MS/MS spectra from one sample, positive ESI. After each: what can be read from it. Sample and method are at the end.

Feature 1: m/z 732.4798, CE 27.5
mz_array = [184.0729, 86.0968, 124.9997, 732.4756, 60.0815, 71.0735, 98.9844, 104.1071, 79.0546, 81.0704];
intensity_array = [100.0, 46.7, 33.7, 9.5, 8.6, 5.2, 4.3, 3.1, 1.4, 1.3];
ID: Small ions: 86.0968 C5H12N+, 60.0815 C3H10N+. Candidate ion formulas, none certain: C38H71NO10P+, score 0.75. Top candidate: [M+H]+ of C38H70NO10P. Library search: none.

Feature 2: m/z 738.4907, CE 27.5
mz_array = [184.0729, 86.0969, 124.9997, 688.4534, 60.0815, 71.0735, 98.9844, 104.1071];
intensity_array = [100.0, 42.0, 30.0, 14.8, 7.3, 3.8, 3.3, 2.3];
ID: Small ions: 86.0969 C5H12N+, 60.0815 C3H10N+. Candidate ion formulas, none certain: C37H73NO11P+, score 0.46. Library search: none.

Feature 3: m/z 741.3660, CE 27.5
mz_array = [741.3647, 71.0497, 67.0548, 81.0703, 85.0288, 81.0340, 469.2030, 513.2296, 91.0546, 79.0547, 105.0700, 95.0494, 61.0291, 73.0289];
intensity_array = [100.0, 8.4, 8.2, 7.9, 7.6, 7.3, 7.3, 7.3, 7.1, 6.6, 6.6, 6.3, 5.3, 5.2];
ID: Small ions: 81.0703 C6H9+, 71.0497 C4H7O+, 67.0548 C5H7+. Candidate ion formulas, none certain: C32H57N2O17+, score 0.12; C35H58NaO15+, score 0.10. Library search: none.

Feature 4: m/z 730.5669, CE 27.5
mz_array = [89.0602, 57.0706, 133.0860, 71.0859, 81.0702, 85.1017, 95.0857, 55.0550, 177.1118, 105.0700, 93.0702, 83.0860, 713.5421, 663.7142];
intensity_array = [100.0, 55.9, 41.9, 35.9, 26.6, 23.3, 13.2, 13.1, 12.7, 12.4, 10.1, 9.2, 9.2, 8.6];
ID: Tentatively CCCCCCCCCCCCCCCOCCOCCOCCOCCOCCOCCOCCOCCOCCOCCOCCO or a related isomer (C37H76O12, [M+NH4]+). Likely class: Organooxygen compounds. (p = 0.51).
Possible structures for C37H76O12 [M+NH4]+ (probability): 0.32 CCCCCCCCCCCCCCCOCCOCCOCCOCCOCCOCCOCCOCCOCCOCCOCCO | 0.68 other

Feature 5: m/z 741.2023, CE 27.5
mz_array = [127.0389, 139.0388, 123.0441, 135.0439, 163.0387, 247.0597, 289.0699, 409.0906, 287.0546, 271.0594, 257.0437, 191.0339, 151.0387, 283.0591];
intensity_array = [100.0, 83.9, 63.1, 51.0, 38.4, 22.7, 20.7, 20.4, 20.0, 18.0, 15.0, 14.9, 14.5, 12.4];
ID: Fragments: 139.0388 C7H7O3+, 135.0439 C8H7O2+, 127.0389 C6H7O3+, 123.0441 C7H7O2+. Ion C36H37O17+, likely [M+H]+ of C36H36O17; structure open. Likely class: Flavonoids. (p = 0.95).
Possible structures for C36H36O17 [M+H]+ (probability): 0.06 7-O-Glucopyranosylcatechin-(4alpha->8)-catechin, OCC1OC(Oc2cc(O)c3c(c2)OC(c2ccc(O)c(O)c2)C(O)C3c2c(O)cc(O)c3c2OC(c2ccc(O)c(O)c2)C(O)C3)C(O)C(O)C1O | 0.05 OCC1OC(OC2C(c3ccc(O)c(O)c3)Oc3cc(O)cc(O)c3C2c2c(O)cc(O)c3c2OC(c2ccc(O)c(O)c2)C(O)C3)C(O)C(O)C1O | 0.89 other

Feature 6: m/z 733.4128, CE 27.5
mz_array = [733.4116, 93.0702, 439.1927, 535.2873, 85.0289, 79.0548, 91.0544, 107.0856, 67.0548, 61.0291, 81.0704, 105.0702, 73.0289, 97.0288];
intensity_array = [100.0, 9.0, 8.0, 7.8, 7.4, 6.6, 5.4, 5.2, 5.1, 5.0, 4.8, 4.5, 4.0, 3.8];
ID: Ion C38H62NaO12+, likely [M+Na]+ of C38H62O12; structure open. (p = 0.84).

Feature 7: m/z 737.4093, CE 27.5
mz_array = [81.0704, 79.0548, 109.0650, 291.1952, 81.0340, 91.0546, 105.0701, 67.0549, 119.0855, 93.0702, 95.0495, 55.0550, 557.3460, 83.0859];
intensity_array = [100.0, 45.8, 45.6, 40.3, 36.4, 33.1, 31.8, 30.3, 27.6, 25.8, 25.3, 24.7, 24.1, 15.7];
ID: Neutral losses: C6H12O6 to 557.3460. Tentative composition C39H61O13+. (p = 0.89).

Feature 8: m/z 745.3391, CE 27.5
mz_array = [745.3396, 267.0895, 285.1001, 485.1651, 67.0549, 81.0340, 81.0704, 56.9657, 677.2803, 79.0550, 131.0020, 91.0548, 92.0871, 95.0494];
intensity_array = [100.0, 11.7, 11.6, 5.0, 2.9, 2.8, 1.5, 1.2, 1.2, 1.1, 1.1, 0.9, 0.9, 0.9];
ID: Small ions: 81.0704 C6H9+, 81.0340 C5H5O+, 67.0549 C5H7+. Formula: undetermined. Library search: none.

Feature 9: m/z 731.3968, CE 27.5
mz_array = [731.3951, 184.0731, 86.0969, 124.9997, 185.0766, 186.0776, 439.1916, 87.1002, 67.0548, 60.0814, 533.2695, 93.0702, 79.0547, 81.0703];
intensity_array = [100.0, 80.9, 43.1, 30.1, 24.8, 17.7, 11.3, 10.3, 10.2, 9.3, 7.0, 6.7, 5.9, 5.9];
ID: Small ions: 86.0969 C5H12N+, 67.0548 C5H7+, 60.0814 C3H10N+. Formula: undetermined. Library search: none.

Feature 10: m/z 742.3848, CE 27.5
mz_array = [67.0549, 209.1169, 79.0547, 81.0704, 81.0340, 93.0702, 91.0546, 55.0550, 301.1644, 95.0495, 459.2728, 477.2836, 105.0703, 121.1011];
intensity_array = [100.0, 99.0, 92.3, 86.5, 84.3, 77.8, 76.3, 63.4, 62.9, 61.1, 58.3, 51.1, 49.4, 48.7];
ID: Small ions: 81.0704 C6H9+, 79.0547 C6H7+, 67.0549 C5H7+. Formula: undetermined. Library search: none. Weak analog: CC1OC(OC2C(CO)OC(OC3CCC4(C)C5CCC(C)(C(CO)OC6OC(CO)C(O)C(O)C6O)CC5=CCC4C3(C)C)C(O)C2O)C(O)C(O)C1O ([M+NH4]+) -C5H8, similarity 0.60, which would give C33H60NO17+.

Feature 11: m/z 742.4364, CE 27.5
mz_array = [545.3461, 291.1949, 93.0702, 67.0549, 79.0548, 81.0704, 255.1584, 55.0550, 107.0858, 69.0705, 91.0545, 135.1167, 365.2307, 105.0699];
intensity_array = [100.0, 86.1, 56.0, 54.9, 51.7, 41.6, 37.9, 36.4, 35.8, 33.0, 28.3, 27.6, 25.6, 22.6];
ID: Ion C38H64NO13+, likely [M+NH4]+ of C38H60O13; structure open. (p = 0.76).

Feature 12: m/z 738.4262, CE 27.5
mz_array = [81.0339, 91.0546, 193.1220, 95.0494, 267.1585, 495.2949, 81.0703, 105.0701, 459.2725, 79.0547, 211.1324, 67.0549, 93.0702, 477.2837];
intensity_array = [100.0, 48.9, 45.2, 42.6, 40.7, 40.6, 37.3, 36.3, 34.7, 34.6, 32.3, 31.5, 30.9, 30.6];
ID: Ion C35H64NO15+, likely [M+NH4]+ of C35H60O15; structure open. (p = 0.75).

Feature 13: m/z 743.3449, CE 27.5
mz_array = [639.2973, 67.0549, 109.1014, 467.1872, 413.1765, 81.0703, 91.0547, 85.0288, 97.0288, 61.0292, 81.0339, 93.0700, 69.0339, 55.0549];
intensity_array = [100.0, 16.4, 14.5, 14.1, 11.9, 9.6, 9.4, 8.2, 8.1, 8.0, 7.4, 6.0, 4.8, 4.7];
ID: Small ions: 109.1014 C8H13+, 81.0703 C6H9+, 67.0549 C5H7+. Candidate ion formulas, none certain: C31H55N2O18+, score 0.24. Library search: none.

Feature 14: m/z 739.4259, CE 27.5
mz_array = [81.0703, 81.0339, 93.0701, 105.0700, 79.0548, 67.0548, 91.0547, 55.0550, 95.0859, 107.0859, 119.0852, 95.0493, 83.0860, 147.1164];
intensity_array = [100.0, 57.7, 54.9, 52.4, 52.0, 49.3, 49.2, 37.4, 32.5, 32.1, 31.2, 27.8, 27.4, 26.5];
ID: Tentative composition C39H63O13+. (p = 0.55).

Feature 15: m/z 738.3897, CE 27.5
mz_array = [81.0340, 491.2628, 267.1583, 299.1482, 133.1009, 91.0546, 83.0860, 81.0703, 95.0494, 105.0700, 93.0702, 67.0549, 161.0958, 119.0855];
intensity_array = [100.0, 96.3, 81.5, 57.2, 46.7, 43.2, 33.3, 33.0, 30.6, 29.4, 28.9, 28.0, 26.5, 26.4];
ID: Tentative composition C34H60NO16+. (p = 0.56).

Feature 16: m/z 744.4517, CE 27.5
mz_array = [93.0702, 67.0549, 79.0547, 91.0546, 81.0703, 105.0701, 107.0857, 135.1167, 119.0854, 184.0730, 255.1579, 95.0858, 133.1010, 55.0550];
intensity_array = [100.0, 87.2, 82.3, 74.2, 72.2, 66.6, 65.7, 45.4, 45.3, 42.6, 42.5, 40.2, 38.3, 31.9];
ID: Candidate ion formulas, none certain: C38H66NO13+, score 0.57. Assuming C38H66NO13+: assigned ions: 93.0702 C7H9+, 91.0546 C7H7+, 79.0547 C6H7+, 67.0549 C5H7+. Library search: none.

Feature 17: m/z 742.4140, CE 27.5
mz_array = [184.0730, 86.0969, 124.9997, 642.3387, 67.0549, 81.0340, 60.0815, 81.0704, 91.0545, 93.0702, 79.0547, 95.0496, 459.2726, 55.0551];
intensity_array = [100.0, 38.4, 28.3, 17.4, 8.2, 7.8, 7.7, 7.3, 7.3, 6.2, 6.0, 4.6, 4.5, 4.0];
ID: Small ions: 86.0969 C5H12N+, 81.0340 C5H5O+, 67.0549 C5H7+. Candidate ion formulas, none certain: C34H65NO14P+, score 0.22. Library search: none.

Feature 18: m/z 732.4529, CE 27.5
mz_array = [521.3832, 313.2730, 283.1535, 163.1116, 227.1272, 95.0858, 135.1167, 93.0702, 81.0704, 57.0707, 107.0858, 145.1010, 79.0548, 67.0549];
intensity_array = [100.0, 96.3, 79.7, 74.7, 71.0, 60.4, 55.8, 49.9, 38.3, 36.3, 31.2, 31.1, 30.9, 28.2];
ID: Small ions: 135.1167 C10H15+, 95.0858 C7H11+, 93.0702 C7H9+. Candidate ion formulas, none certain: C37H66NO13+, score 0.47. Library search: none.

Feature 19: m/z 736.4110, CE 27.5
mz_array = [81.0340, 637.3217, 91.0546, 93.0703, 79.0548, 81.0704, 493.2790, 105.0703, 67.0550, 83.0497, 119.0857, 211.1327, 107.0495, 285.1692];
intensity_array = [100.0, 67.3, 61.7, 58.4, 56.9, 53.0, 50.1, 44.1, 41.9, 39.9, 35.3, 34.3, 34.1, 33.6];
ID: Small ions: 93.0703 C7H9+, 91.0546 C7H7+, 81.0340 C5H5O+. Formula: undetermined. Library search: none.

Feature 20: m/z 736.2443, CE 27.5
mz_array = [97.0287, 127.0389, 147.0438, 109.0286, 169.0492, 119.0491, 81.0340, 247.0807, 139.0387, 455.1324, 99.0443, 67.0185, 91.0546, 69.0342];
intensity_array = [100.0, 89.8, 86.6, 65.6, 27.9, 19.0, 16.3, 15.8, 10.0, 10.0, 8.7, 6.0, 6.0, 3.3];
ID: Tentative composition C34H42NO17+. (p = 0.79).
Possible structures (probability): 0.30 Epilucumin 4''-p(beta-primeverosyloxy)-(E)cinnamate, N#CC(OC1OC(COC2OCC(OC(=O)C=Cc3ccc(OC4OC(CO)C(O)C(O)C4O)cc3)C(O)C2O)C(O)C(O)C1O)c1ccccc1 as [M+H]+ | 0.22 CC(=O)OCC1(OC2OC(CO)C(O)C(O)C2OC(C)=O)OC(COC(=O)C=Cc2ccc(O)cc2)C(O)C1OC(=O)C=Cc1ccc(O)cc1 as [M+NH4]+ | 0.48 other

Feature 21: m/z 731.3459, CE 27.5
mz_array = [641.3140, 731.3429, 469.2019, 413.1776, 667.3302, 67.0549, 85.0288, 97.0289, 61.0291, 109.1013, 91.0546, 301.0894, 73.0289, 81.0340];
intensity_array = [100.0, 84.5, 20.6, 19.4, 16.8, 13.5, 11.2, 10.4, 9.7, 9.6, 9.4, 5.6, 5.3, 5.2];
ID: Neutral losses: CH2O2 + H2O to 667.3302. Fragments: 667.3302 C32H52NaO13+, 641.3140 C30H50NaO13+, 413.1776 C18H30NaO9+, 67.0549 C5H7+. Tentative composition C33H56NaO16+. (p = 0.63).

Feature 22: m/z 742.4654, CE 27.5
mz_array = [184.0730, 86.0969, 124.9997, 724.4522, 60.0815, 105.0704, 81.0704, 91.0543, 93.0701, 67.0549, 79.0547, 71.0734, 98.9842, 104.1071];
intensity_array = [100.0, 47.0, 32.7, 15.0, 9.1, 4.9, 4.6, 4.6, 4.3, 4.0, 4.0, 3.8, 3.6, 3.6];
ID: Small ions: 86.0969 C5H12N+, 60.0815 C3H10N+. Candidate ion formulas, none certain: C39H69NO10P+, score 0.84. Top candidate: [M+H]+ of C39H68NO10P. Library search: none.

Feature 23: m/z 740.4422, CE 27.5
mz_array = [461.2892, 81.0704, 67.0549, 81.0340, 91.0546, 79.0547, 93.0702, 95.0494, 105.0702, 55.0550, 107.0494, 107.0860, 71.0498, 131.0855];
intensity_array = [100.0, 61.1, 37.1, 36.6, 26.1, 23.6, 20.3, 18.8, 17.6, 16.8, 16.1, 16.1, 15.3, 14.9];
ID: Small ions: 81.0704 C6H9+, 81.0340 C5H5O+, 67.0549 C5H7+. Formula: undetermined. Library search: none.

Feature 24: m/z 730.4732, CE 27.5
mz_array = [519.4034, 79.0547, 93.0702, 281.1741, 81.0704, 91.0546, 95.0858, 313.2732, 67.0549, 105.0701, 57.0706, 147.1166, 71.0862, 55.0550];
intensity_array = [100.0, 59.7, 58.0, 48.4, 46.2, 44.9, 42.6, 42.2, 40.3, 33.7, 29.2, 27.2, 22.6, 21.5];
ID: Tentative composition C38H68NO12+. (p = 0.61).

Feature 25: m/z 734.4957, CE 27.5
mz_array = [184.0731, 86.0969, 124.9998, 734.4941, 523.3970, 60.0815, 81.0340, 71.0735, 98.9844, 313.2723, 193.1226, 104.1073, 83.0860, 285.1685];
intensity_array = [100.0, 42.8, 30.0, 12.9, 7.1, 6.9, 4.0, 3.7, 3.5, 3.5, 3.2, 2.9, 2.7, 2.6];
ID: Small ions: 86.0969 C5H12N+, 60.0815 C3H10N+. Formula: undetermined. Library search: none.

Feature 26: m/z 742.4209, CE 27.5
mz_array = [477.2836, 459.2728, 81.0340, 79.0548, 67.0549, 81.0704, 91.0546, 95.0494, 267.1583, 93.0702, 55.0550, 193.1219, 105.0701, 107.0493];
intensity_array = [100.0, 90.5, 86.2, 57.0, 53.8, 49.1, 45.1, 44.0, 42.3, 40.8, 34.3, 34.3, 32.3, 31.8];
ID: Small ions: 81.0340 C5H5O+, 79.0548 C6H7+, 67.0549 C5H7+. Formula: undetermined. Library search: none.

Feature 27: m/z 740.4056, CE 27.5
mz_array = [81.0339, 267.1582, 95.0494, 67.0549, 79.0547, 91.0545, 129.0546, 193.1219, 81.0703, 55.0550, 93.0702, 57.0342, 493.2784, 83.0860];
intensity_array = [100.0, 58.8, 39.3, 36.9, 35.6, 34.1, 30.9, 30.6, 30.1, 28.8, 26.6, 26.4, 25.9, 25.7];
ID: Assigned ions: 267.1582 C15H23O4+, 95.0494 C6H7O+, 91.0545 C7H7+, 81.0339 C5H5O+, 79.0547 C6H7+, 67.0549 C5H7+. Tentative composition C34H62NO16+. (p = 0.56).

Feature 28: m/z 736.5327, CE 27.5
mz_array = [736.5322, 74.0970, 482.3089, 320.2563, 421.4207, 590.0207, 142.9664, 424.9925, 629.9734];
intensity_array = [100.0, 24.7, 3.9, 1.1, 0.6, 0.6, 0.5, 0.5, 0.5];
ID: A weak lead: HexCer 34:2;O3, C40H75NO9, [M+Na]+. (p = 0.57).

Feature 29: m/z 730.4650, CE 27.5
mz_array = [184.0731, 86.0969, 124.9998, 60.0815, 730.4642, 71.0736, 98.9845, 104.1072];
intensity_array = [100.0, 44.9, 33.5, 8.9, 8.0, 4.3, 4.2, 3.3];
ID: Assigned ions: 184.0731 C5H15NO4P+, 86.0969 C5H12N+. Probably PC 30:4;O2, C38H69NO10P, as [M]+. (p = 0.86).

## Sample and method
Source given for the study: Cercis glabra
Instrument: Q Exactive
Data set: Reference metabolome of Cercis glabra, several tissues, redundant spectra removed
